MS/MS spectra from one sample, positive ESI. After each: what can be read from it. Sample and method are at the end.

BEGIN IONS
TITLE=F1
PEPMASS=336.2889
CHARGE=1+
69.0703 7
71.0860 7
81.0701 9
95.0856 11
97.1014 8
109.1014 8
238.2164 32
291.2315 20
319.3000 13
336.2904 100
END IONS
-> Ion C21H38NO2+, likely [M+H]+ of C21H37NO2; structure open. (p = 0.71). Eluted at 23.2 min.
Peak assignments: 336.2904: C21H38NO2+ precursor; 291.2315: C19H31O2+ loss of C2H7N; 238.2164: C15H28NO+ loss of C6H10O; 109.1014: C8H13+; 97.1014: C7H13+; 95.0856: C7H11+; 81.0701: C6H9+; 71.0860: C5H11+; 69.0703: C5H9+

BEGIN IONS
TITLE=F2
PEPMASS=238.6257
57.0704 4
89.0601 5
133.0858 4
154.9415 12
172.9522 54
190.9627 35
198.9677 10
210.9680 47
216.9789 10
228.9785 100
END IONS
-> Likely inorganic or metal-containing ion. (p = 0.80). Eluted at 23.3 min.

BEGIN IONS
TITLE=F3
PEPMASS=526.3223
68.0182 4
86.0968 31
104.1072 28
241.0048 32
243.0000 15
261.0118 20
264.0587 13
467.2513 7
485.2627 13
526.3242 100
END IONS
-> Mass differences fit C3H9N to 467.2513. Low-mass fragments fit 104.1072 C5H14NO+, 86.0968 C5H12N+. Commonly read as 104.1072 (choline), 86.0968 (leucine or isoleucine immonium), though other structures fit. Eluted at 23.2 min.

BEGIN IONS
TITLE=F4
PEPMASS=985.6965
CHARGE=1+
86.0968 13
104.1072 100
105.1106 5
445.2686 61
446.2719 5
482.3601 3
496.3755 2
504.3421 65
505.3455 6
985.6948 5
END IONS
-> Ion formula probably C48H104N2NaO12P2+. Class: Glycerophospholipids. (p = 0.84). Eluted at 23.2 min.
Peak assignments: 985.6948: C48H104N2NaO12P2+ precursor; 504.3421: C24H52NNaO6P+; 104.1072: C5H14NO+; 86.0968: C5H12N+

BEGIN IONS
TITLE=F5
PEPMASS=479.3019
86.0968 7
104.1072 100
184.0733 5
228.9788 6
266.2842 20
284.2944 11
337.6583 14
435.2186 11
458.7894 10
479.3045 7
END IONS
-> Low-mass fragments fit 104.1072 C5H14NO+, 86.0968 C5H12N+. Commonly read as 104.1072 (choline), though other structures fit. Eluted at 23.2 min.

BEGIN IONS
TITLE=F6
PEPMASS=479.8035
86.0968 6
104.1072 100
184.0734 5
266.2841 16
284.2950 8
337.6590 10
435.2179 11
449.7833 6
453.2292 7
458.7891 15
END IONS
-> Low-mass fragments fit 104.1072 C5H14NO+, 86.0968 C5H12N+. Commonly read as 104.1072 (choline), though other structures fit. Eluted at 23.2 min.

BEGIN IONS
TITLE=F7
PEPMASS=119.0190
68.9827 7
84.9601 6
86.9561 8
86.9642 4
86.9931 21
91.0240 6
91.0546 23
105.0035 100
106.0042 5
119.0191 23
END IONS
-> Reads as magnesium adduct ion (MgC2H7O4+). (p = 0.97). Eluted at 23.3 min.

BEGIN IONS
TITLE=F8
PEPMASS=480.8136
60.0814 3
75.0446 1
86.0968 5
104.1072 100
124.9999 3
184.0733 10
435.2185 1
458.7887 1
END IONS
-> Low-mass fragments fit 104.1072 C5H14NO+, 86.0968 C5H12N+. Commonly read as 104.1072 (choline), though other structures fit. Eluted at 23.2 min.

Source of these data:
Organism: Pavona decussata
Acquired on: ThermoTM Q-ExactiveTM mass spectrometer
Study design: Thermal stress bleaching of the coral Pavona decussata was modelled by heating aquarium water from 26 C to 35 C. Metabolite extracts were compared between groups by LC-MS.
Preparation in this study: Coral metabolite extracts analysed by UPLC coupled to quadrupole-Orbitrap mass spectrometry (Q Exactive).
Sample metadata: material: coral
Study: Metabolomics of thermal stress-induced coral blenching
